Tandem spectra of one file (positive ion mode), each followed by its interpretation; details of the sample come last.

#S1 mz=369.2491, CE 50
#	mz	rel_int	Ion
1	58.0651	91	C3H8N+
2	70.0651	11	C4H8N+
3	71.0490	4
4	84.0807	89	C5H10N+
5	98.0962	3
6	116.1072	14	C6H14NO+
7	126.0912	6	C7H12NO+
8	128.1071	6	C7H14NO+
9	144.1022	4	C7H14NO2+
10	150.0906	3
11	213.1226	3
12	240.1709	3
13	241.1544	26	C12H21N2O3+
14	258.1830	3
15	369.2494	100	C18H33N4O4+ (precursor)
Assignment: Ion formula probably C18H33N4O4+. (p = 0.77). tR 11.6 min.

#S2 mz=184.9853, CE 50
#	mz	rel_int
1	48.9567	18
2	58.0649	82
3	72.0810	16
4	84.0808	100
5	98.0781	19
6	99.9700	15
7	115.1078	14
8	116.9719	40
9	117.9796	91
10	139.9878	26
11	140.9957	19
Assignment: Likely inorganic or metal-containing ion. This scan alone may not settle the call. (p = 0.78) The spectrum may be mixed. tR 11.6 min.

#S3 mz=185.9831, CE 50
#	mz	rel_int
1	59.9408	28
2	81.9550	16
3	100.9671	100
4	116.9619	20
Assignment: Likely inorganic or metal-containing ion. This scan alone may not settle the call. (p = 0.78). tR 11.6 min.

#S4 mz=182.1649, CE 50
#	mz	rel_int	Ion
1	52.0786	31
2	111.0921	30	C6H11N2+ loss of C4H9N
3	122.9082	30
4	139.1231	100	C8H15N2+ loss of C2H5N
Assignment: C10H20N3+; most likely C10H19N3 as [M+H]+. No structure assigned. (p = 0.78). tR 11.6 min.

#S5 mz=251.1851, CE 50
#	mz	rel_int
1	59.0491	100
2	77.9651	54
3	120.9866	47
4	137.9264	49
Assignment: Ion formula probably C12H27O5+. Much of the strong signal is not assigned to this ion. tR 11.6 min.

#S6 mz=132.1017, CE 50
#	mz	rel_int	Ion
1	44.0495	7	C2H6N+ loss of C4H8O2
2	69.0698	5	C5H9+ loss of CH5NO2
3	86.0605	4
4	86.0963	100	C5H12N+ loss of CH2O2
5	96.8767	3
6	132.1020	6	C6H14NO2+ (precursor)
Assignment: Likely Leucine, CC(C)CC(N)C(=O)O or a close isomer (C6H13NO2, [M+H]+). Likely class: Carboxylic acids and derivatives. (p = 0.83). tR 11.6 min.
Chance of each structure for C6H13NO2 [M+H]+: Leucine, CC(C)CC(N)C(=O)O 83%; none of these 17%

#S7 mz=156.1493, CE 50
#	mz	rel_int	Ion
1	72.0808	77	C4H10N+ loss of C4H8N2
2	85.0762	35	C4H9N2+ loss of C4H9N
3	113.1078	100	C6H13N2+ loss of C2H5N
4	121.9101	23
5	156.1504	33	C8H18N3+ (precursor)
Assignment: C8H18N3+; most likely C8H17N3 as [M+H]+. No structure assigned. (p = 0.85). tR 11.6 min.
Chance of each structure for C8H17N3 [M+H]+: 1,4,7-triazabicyclo[5.2.2]undecane, C1CN2CCN(CCN1)CC2 7%; 1-pyrrolidin-1-ylpiperazine, C1CCN(N2CCNCC2)C1 3%; none of these 90%

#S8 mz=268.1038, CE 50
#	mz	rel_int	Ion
1	61.9467	17
2	63.0329	19
3	136.0618	100	C5H6N5+
4	160.2040	17
Assignment: Ion formula probably C10H14N5O4+. (p = 0.89). tR 11.6 min.
Chance of each structure for C10H13N5O4 [M+H]+: 2-(hydroxymethyl)-5-(2-imino-1H-purin-9-yl)oxolane-3,4-diol, N=c1nc2c(c[nH]1)ncn2C1OC(CO)C(O)C1O 15%; Adenosine, Nc1ncnc2c1ncn2C1OC(CO)C(O)C1O 6%; 2-(6-aminopurin-9-yl)oxane-3,4,5-triol, Nc1ncnc2c1ncn2C1OCC(O)C(O)C1O 4%; none of these 75%

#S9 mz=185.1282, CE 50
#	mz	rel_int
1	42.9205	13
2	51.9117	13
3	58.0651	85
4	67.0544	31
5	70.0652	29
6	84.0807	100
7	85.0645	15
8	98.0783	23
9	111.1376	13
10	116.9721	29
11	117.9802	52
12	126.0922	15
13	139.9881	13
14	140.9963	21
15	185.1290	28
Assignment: Likely multiply charged ion. Another ion of the same compound would help confirm this. (p = 0.90). tR 11.6 min.

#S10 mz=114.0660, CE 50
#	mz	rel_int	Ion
1	44.0494	94	C2H6N+ loss of C2H2N2O
2	72.0807	18
3	86.0599	5
4	86.0712	7	C3H8N3+ loss of CO
5	97.0843	4
6	108.1413	4
7	114.0661	100	C4H8N3O+ (precursor)
Assignment: [M+H]+ of C4H7N3O, probably Creatinine, CN1CC(=O)NC1=N. Likely class: Carboxylic acids and derivatives. (p = 0.87). tR 11.6 min.
Chance of each structure for C4H7N3O [M+H]+: Creatinine, CN1CC(=O)NC1=N 87%; none of these 13%

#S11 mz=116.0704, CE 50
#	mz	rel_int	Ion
1	70.0651	100	C4H8N+ loss of CH2O2
2	72.0808	36	C4H10N+ loss of CO2
3	98.0964	20
4	103.9295	6
5	116.0708	27	C5H10NO2+ (precursor)
Assignment: C5H10NO2+; most likely C5H9NO2 as [M+H]+. No structure assigned. Likely class: Carboxylic acids and derivatives. (p = 0.84). tR 11.6 min.
Chance of each structure for C5H9NO2 [M+H]+: Proline, O=C(O)C1CCCN1 37%; none of these 63%

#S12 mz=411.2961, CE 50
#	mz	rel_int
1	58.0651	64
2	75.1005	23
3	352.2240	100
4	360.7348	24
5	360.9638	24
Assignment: Ion formula C21H39N4O4+; adduct and structure open. This scan alone may not settle the call. tR 11.6 min.

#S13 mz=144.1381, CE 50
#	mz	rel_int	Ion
1	72.0807	100	C4H10N+ loss of C4H8O
2	82.8875	19
3	95.1002	18
4	96.0446	22
5	98.0602	22
Assignment: C8H18NO+; most likely C8H17NO as [M+H]+. No structure assigned. (p = 0.73) The spectrum may be mixed. tR 11.6 min.

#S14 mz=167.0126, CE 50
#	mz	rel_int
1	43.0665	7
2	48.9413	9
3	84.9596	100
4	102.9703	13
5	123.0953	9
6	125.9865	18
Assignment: Likely inorganic or metal-containing ion. (p = 0.80). tR 11.7 min.

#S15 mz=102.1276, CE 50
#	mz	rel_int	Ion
1	46.0652	8	C2H8N+ loss of C4H8
2	58.0653	6	C3H8N+ loss of C3H8
3	66.9263	3
4	74.0965	10	C4H12N+ loss of C2H4
5	102.1276	100	C6H16N+ (precursor)
Assignment: [M+H]+ of C6H15N, probably Triethylamine, CCN(CC)CC. Likely class: Organonitrogen compounds. (p = 0.71). tR 11.7 min.
Chance of each structure for C6H15N [M+H]+: Triethylamine, CCN(CC)CC 71%; none of these 29%

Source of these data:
Mass spectrometer: Thermo Orbitrap Exploris 240
Run type: pooled QC
Run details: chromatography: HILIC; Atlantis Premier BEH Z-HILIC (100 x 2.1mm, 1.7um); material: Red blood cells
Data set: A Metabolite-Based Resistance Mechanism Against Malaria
